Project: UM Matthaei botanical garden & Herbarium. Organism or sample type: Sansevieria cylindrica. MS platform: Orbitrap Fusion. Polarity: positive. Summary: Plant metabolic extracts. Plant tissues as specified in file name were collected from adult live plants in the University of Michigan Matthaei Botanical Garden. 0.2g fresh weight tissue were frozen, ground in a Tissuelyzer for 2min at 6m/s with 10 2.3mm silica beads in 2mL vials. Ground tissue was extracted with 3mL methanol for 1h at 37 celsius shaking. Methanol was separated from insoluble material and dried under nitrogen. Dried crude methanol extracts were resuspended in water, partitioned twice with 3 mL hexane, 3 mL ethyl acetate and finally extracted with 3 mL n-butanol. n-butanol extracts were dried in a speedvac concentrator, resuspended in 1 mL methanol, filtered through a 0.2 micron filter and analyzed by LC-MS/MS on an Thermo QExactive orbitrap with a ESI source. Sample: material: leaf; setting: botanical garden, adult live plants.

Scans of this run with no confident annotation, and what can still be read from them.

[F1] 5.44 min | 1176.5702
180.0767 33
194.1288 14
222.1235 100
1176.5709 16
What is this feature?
Best ion formula, uncertain: C54H91NNaO25+. This ion alone may not settle the call. Estimated probability 0.66.

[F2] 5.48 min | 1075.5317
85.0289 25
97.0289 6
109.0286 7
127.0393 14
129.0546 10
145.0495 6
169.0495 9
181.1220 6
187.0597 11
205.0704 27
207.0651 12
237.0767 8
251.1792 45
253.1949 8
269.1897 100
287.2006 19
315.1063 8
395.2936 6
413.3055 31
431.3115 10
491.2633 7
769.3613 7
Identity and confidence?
C52H83O23+; most likely C52H82O23 as [M+H]+. No structure assigned. Class: Steroids and steroid derivatives. Estimated probability 0.86.
Peak assignments: 85.0289 = C4H5O2+; 97.0289 = C5H5O2+; 109.0286 = C6H5O2+; 127.0393 = C6H7O3+; 129.0546 = C6H9O3+; 145.0495 = C6H9O4+; 169.0495 = C8H9O4+; 181.1220 = C11H17O2+; 187.0597 = C8H11O5+; 205.0704 = C8H13O6+; 207.0651 = C11H11O4+; 237.0767 = C12H13O5+; 251.1792 = C19H23+; 253.1949 = C19H25+; 269.1897 = C19H25O+; 287.2006 = C19H27O2+; 315.1063 = C14H19O8+; 395.2936 = C27H39O2+; 413.3055 = C27H41O3+; 491.2633 = C27H39O8+; 769.3613 = C38H57O16+

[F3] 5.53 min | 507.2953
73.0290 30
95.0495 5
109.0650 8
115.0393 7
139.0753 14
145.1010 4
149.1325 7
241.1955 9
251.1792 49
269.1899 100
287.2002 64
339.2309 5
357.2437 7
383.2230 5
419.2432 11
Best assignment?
C28H43O8+; most likely C28H42O8 as [M+H]+. No structure assigned. Class: Steroids and steroid derivatives. Estimated probability 0.82.
Peak assignments: 73.0290 = C3H5O2+; 95.0495 = C6H7O+; 109.0650 = C7H9O+; 115.0393 = C5H7O3+; 139.0753 = C8H11O2+; 145.1010 = C11H13+; 149.1325 = C11H17+; 241.1955 = C18H25+; 251.1792 = C19H23+; 269.1899 = C19H25O+; 287.2002 = C19H27O2+; 339.2309 = C23H31O2+; 357.2437 = C23H33O3+; 419.2432 = C24H35O6+ (C4H8O2 lost)

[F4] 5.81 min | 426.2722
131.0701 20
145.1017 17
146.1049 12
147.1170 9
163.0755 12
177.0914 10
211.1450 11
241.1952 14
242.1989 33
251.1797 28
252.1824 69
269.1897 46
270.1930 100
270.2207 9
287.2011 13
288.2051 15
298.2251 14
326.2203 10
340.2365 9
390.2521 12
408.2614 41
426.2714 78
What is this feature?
Precursor loses H2O to 408.2614, 2 H2O to 390.2521. Fragments with one fitting formula: 147.1170 C11H15+, 145.1017 C11H13+.

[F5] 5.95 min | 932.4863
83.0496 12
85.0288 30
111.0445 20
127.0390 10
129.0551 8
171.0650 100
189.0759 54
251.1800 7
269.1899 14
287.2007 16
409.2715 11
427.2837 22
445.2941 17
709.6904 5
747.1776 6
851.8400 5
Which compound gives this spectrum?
Best ion formula, uncertain: C45H74NO19+. Estimated probability 0.83.
Ranked candidates for C45H70O19 [M+NH4]+: CC(=O)OC1C(O)C(OC2CCC3(CO)C(CCC4C3CCC3(C)C(C5=CC(=O)OC5)CCC43O)C2)OC(C)C1OC1OC(COC2OC(CO)CCCC(O)C2O)C(O)C(O)C1O, p=0.11; other, p=0.89
Peak assignments: 83.0496 = C5H7O+; 85.0288 = C4H5O2+; 111.0445 = C6H7O2+; 127.0390 = C6H7O3+; 129.0551 = C6H9O3+; 171.0650 = C8H11O4+; 189.0759 = C8H13O5+; 251.1800 = C19H23+; 269.1899 = C19H25O+; 287.2007 = C19H27O2+; 427.2837 = C27H39O4+; 445.2941 = C27H41O5+

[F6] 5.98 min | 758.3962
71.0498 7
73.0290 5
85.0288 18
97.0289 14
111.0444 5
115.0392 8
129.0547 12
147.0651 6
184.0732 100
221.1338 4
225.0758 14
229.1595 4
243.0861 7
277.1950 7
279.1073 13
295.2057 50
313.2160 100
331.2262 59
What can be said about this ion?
Formula candidates: C37H60NO15+ (score 0.55, explains 100%). If right, neutral C37H56O15, [M+NH4]+. If C37H60NO15+: peaks explained: 331.2262 C21H31O3+, 313.2160 C21H29O2+, 295.2057 C21H27O+, 279.1073 C11H19O8+, 277.1950 C21H25+, 243.0861 C11H15O6+, 229.1595 C16H21O+, 225.0758 C11H13O5+, 221.1338 C17H17+, 147.0651 C6H11O4+, 129.0547 C6H9O3+, 115.0392 C5H7O3+, 111.0444 C6H7O2+, 97.0289 C5H5O2+, 85.0288 C4H5O2+, 73.0290 C3H5O2+, 71.0498 C4H7O+.

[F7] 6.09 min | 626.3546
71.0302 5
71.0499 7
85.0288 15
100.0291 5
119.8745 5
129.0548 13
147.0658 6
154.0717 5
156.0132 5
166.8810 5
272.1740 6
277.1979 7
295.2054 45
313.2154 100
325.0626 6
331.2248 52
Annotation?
Best ion formula, uncertain: C32H52NO11+. Class: Steroids and steroid derivatives. Estimated probability 0.80.
Ranked candidates for C32H48O11 [M+NH4]+: CC(=O)C1=CCC2C3CC=C4CC(O)CC(OC5OC(CO)C(O)C5OC5OC(C)C(O)C(O)C5O)C4(C)C3CCC12C, p=0.25; CC(=O)C1=CCC2C3CC=C4CC(O)CC(OC5OCC(O)C(O)C5OC5OC(C)C(O)C(O)C5O)C4(C)C3CCC12C, p=0.10; other, p=0.65
Peak assignments: 71.0499 = C4H7O+; 85.0288 = C4H5O2+; 129.0548 = C6H9O3+; 147.0658 = C6H11O4+; 154.0717 = C4H12NO5+; 156.0132 = C2H6NO7+; 295.2054 = C21H27O+; 313.2154 = C21H29O2+

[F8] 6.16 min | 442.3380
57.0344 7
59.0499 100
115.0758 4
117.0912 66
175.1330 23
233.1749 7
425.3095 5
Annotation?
Likely PPG (7), CC(O)COC(C)COC(C)COC(C)COC(C)COC(C)COC(C)CO (C21H44O8, [M+NH4]+). Class: Organooxygen compounds. Estimated probability 0.86.
Ranked candidates for C21H44O8 [M+NH4]+: PPG (7), CC(O)COC(C)COC(C)COC(C)COC(C)COC(C)COC(C)CO, p=0.86; CC(O)COCC(C)OCC(C)OCC(C)OCC(C)OCC(C)OCC(C)O, p=0.03; other, p=0.11
Peak assignments: 57.0344 = C3H5O+; 59.0499 = C3H7O+; 115.0758 = C6H11O2+; 117.0912 = C6H13O2+; 175.1330 = C9H19O3+; 233.1749 = C12H25O4+; 425.3095 = C21H45O8+ (NH3 lost)

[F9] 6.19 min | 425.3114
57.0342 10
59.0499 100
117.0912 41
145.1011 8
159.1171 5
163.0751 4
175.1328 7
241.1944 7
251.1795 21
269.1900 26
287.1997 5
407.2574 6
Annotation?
Likely PPG (7), CC(O)COC(C)COC(C)COC(C)COC(C)COC(C)COC(C)CO (C21H44O8, [M+H]+). Class: Organooxygen compounds. Estimated probability 0.82.
Ranked candidates for C21H44O8 [M+H]+: PPG (7), CC(O)COC(C)COC(C)COC(C)COC(C)COC(C)COC(C)CO, p=0.82; CC(O)COCC(C)OCC(C)OCC(C)OCC(C)OCC(C)OCC(C)O, p=0.11; other, p=0.07
Peak assignments: 57.0342 = C3H5O+; 59.0499 = C3H7O+; 117.0912 = C6H13O2+; 145.1011 = C11H13+; 159.1171 = C12H15+; 163.0751 = C10H11O2+; 175.1328 = C9H19O3+

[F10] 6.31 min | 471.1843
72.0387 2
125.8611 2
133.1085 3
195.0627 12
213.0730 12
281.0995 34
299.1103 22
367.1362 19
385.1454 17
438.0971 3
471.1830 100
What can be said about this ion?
Likely CC(O)CC(=O)OC(C)CC(=O)OC(C)CC(=O)OC(C)CC(=O)OC(C)CC(=O)O (C20H32O11, [M+Na]+). Class: Carboxylic acids and derivatives. Estimated probability 0.78.
Ranked candidates for C20H32O11 [M+Na]+: CC(O)CC(=O)OC(C)CC(=O)OC(C)CC(=O)OC(C)CC(=O)OC(C)CC(=O)O, p=0.78; other, p=0.22
Peak assignments: 195.0627 = C8H12NaO4+; 213.0730 = C8H14NaO5+; 281.0995 = C12H18NaO6+; 299.1103 = C12H20NaO7+; 367.1362 = C16H24NaO8+; 385.1454 = C16H26NaO9+ (C4H6O2 lost); 471.1830 = C20H32NaO11+ precursor

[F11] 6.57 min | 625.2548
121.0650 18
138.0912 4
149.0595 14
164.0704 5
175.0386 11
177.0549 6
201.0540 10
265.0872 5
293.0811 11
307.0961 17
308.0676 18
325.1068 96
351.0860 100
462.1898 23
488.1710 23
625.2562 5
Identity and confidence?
Likely Grossamide or its isomer, COc1cc(C2Oc3c(OC)cc(C=CC(=O)NCCc4ccc(O)cc4)cc3C2C(=O)NCCc2ccc(O)cc2)ccc1O or a close isomer (C36H36N2O8, [M+H]+). Class: 2-arylbenzofuran flavonoids. Estimated probability 0.86.
Ranked candidates for C36H36N2O8 [M+H]+: Grossamide or its isomer, COc1cc(C2Oc3c(OC)cc(C=CC(=O)NCCc4ccc(O)cc4)cc3C2C(=O)NCCc2ccc(O)cc2)ccc1O, p=0.37; COc1cc(C=C(C(=O)NCCc2ccc(O)cc2)C(=Cc2ccc(O)c(OC)c2)C(=O)NCCc2ccc(O)cc2)ccc1O, p=0.05; COc1cc(O)cc(C2Oc3c(OC)cc(C=CC(=O)NCCc4ccc(O)cc4)cc3C2C(=O)NCCc2ccc(O)cc2)c1, p=0.03; other, p=0.55
Peak assignments: 121.0650 = C8H9O+; 138.0912 = C8H12NO+; 149.0595 = C9H9O2+; 164.0704 = C9H10NO2+; 175.0386 = C10H7O3+; 177.0549 = C10H9O3+; 201.0540 = C12H9O3+; 265.0872 = C17H13O3+; 293.0811 = C18H13O4+; 307.0961 = C19H15O4+; 308.0676 = C18H12O5+•; 325.1068 = C19H17O5+; 351.0860 = C20H15O6+; 462.1898 = C27H28NO6+; 488.1710 = C28H26NO7+; 625.2562 = C36H37N2O8+ precursor

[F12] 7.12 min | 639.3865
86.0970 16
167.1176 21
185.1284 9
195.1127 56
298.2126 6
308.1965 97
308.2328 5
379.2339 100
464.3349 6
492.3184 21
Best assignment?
Best ion formula, uncertain: C34H51N6O6+. Class: Carboxylic acids and derivatives. Estimated probability 0.82.
Peak assignments: 86.0970 = C5H12N+; 167.1176 = C9H15N2O+; 185.1284 = C9H17N2O2+; 195.1127 = C10H15N2O2+; 298.2126 = C15H28N3O3+; 308.1965 = C16H26N3O3+; 308.2328 = C17H30N3O2+; 379.2339 = C19H31N4O4+; 492.3184 = C25H42N5O5+

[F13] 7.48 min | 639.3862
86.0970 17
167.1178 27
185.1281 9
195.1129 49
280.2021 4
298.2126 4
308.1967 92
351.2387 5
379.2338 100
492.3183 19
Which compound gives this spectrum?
Best ion formula, uncertain: C34H51N6O6+. Class: Carboxylic acids and derivatives. Estimated probability 0.82.
Peak assignments: 86.0970 = C5H12N+; 167.1178 = C9H15N2O+; 185.1281 = C9H17N2O2+; 195.1129 = C10H15N2O2+; 280.2021 = C15H26N3O2+; 298.2126 = C15H28N3O3+; 308.1967 = C16H26N3O3+; 351.2387 = C18H31N4O3+; 379.2338 = C19H31N4O4+; 492.3183 = C25H42N5O5+

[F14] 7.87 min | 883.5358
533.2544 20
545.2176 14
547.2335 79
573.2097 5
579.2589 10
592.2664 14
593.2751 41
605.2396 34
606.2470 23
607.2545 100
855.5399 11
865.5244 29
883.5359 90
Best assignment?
C55H71N4O6+; most likely C55H70N4O6 as [M+H]+. No structure assigned. Class: Tetrapyrroles and derivatives. Estimated probability 0.83.
Ranked candidates for C55H70N4O6 [M+H]+: C=CC1=C(C)C2=NC1=CC1=NC(=C(CC)C1=CO)C=C1N=C3C(=C1C)C(=O)C(C(=O)OC)C3=C1NC(=C2)C(C)C1CCC(=O)OCC=C(C)CCCC(C)CCCC1(C)CCC1C(C)C, p=0.08; C=Cc1c(C)c2cc3nc(c4c5[nH]c(cc6nc(cc1[nH]2)C(C=O)=C6CC)c(C)c5C(=O)C4C(=O)OC)C(CCC(=O)OCC=C(C)CCCC(C)CCCC(C)CCC=C(C)C)C3C (in silico), p=0.03; C=CC1=C(C)C2=NC1=CC1=NC(=CC3=NC4=C(C5=NC(=C2)C(C)C5CCC(=O)OCC=C(C)CCCC(C)CCCC(C)CCC=C(C)C)C(O)(C(=O)OC)C(=O)C4=C3C)C(CC)=C1C (in silico), p=0.03; other, p=0.86
Peak assignments: 533.2544 = C33H33N4O3+; 545.2176 = C33H29N4O4+; 547.2335 = C33H31N4O4+; 579.2589 = C34H35N4O5+; 592.2664 = C35H36N4O5+•; 593.2751 = C35H37N4O5+; 605.2396 = C35H33N4O6+; 606.2470 = C35H34N4O6+•; 607.2545 = C35H35N4O6+; 855.5399 = C54H71N4O5+ (CO lost); 865.5244 = C55H69N4O5+ (H2O lost); 883.5359 = C55H71N4O6+ precursor

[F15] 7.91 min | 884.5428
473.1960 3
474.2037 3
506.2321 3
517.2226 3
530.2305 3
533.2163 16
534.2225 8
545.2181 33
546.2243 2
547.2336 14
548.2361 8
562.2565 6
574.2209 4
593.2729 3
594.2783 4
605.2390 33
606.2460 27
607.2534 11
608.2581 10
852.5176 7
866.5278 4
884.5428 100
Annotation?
Best ion formula, uncertain: C55H71N4O6+. What was isolated is the M+1 isotope of that ion. Estimated probability 0.67.

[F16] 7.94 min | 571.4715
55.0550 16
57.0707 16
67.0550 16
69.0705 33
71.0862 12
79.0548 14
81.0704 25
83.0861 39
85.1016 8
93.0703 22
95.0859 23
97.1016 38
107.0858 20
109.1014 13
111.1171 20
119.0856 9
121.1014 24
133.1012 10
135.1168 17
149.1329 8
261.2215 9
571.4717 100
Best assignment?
Best ion formula, uncertain: C37H63O4+.
Peak assignments: 55.0550 = C4H7+; 57.0707 = C4H9+; 67.0550 = C5H7+; 69.0705 = C5H9+; 71.0862 = C5H11+; 79.0548 = C6H7+; 81.0704 = C6H9+; 83.0861 = C6H11+; 85.1016 = C6H13+; 93.0703 = C7H9+; 95.0859 = C7H11+; 97.1016 = C7H13+; 107.0858 = C8H11+; 109.1014 = C8H13+; 111.1171 = C8H15+; 119.0856 = C9H11+; 121.1014 = C9H13+; 133.1012 = C10H13+; 135.1168 = C10H15+; 149.1329 = C11H17+; 261.2215 = C18H29O+; 571.4717 = C37H63O4+ precursor

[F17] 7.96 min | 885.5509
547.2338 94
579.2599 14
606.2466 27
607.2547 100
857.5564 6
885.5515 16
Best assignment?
Tentatively Pheophytin-b, C=Cc1c(C)c2cc3nc(c4c5[nH]c(cc6nc(cc1[nH]2)C(C=O)=C6CC)c(C)c5C(=O)C4C(=O)OC)C(CCC(=O)OCC=C(C)CCCC(C)CCCC(C)CCCC(C)C)C3C or a related isomer (C55H72N4O6, [M+H]+). Class: Tetrapyrroles and derivatives. Estimated probability 0.67.
Ranked candidates for C55H72N4O6 [M+H]+: Pheophytin-b, C=Cc1c(C)c2cc3nc(c4c5[nH]c(cc6nc(cc1[nH]2)C(C=O)=C6CC)c(C)c5C(=O)C4C(=O)OC)C(CCC(=O)OCC=C(C)CCCC(C)CCCC(C)CCCC(C)C)C3C, p=0.67; other, p=0.33
Peak assignments: 547.2338 = C33H31N4O4+; 579.2599 = C34H35N4O5+; 606.2466 = C35H34N4O6+•; 607.2547 = C35H35N4O6+; 857.5564 = C54H73N4O5+ (CO lost); 885.5515 = C55H73N4O6+ precursor

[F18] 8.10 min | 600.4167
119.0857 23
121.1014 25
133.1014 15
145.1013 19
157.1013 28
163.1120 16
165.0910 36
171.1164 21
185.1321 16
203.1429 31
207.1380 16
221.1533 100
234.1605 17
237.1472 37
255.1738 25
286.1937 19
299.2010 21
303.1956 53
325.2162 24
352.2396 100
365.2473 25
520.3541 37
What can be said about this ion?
Fragments with one fitting formula: 171.1164 C13H15+, 163.1120 C11H15O+, 157.1013 C12H13+, 145.1013 C11H13+, 133.1014 C10H13+, 121.1014 C9H13+, 119.0857 C9H11+.

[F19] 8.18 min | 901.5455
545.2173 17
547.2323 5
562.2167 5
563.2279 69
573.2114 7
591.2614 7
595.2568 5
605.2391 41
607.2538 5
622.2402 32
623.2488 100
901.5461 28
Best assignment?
Best ion formula, uncertain: C55H73N4O7+. Estimated probability 0.64.
Ranked candidates for C55H72N4O7 [M+H]+: C=CC1=C(C)C2=NC1=CC1=NC(=C(CC)C1=CO)C=c1[nH]c3c(c1C)C(=O)C(O)(C(=O)OC)C=3C1=NC(=C2)C(C)C1CCC(=O)OCC=C(C)CCCC(C)CCCC(C)CCCC(C)C, p=0.50; other, p=0.50
Peak assignments: 545.2173 = C33H29N4O4+; 563.2279 = C33H31N4O5+; 573.2114 = C34H29N4O5+; 591.2614 = C35H35N4O5+; 595.2568 = C34H35N4O6+; 605.2391 = C35H33N4O6+; 607.2538 = C35H35N4O6+; 622.2402 = C35H34N4O7+•; 623.2488 = C35H35N4O7+; 901.5461 = C55H73N4O7+ precursor

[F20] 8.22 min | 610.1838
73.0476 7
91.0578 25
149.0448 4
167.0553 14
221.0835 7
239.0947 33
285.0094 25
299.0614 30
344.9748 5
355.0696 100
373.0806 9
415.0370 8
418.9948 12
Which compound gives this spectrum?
Reads as siloxane background ion. Estimated probability 0.95.

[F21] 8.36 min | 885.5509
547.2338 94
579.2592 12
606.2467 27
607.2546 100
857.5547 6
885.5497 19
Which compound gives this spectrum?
Tentatively Pheophytin-b, C=Cc1c(C)c2cc3nc(c4c5[nH]c(cc6nc(cc1[nH]2)C(C=O)=C6CC)c(C)c5C(=O)C4C(=O)OC)C(CCC(=O)OCC=C(C)CCCC(C)CCCC(C)CCCC(C)C)C3C or a related isomer (C55H72N4O6, [M+H]+). Class: Tetrapyrroles and derivatives. Estimated probability 0.67.
Ranked candidates for C55H72N4O6 [M+H]+: Pheophytin-b, C=Cc1c(C)c2cc3nc(c4c5[nH]c(cc6nc(cc1[nH]2)C(C=O)=C6CC)c(C)c5C(=O)C4C(=O)OC)C(CCC(=O)OCC=C(C)CCCC(C)CCCC(C)CCCC(C)C)C3C, p=0.67; other, p=0.33
Peak assignments: 547.2338 = C33H31N4O4+; 579.2592 = C34H35N4O5+; 606.2467 = C35H34N4O6+•; 607.2546 = C35H35N4O6+; 857.5547 = C54H73N4O5+ (CO lost); 885.5497 = C55H73N4O6+ precursor

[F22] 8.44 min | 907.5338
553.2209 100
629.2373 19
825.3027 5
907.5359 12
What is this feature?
Best ion formula, uncertain: C55H72N4NaO6+. Estimated probability 0.63.
Ranked candidates for C55H72N4O6 [M+Na]+: Pheophytin-b, C=Cc1c(C)c2cc3nc(c4c5[nH]c(cc6nc(cc1[nH]2)C(C=O)=C6CC)c(C)c5C(=O)C4C(=O)OC)C(CCC(=O)OCC=C(C)CCCC(C)CCCC(C)CCCC(C)C)C3C, p=0.30; other, p=0.70
